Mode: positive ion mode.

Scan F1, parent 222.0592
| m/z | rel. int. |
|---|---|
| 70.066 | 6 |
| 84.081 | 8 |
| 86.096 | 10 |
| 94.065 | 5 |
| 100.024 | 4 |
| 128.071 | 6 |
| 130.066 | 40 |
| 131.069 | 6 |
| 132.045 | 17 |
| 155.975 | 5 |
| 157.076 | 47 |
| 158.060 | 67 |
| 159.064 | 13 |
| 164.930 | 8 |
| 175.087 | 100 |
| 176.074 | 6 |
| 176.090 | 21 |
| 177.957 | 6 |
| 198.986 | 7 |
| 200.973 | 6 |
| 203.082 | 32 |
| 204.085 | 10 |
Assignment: Fragments with one fitting formula: 130.066 C9H8N+, 84.081 C5H10N+, 70.066 C4H8N+. Often a marker: 130.066 (indole methylene); isomers are possible. Elutes at 0.4 min.

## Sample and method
Sample origin: Mus musculus
MS platform: Q Exactive
Material: feces
Treatment: mono-colonized with Bacteroides massiliensis
Dataset: Mono-Colonized GF Reporter Mice
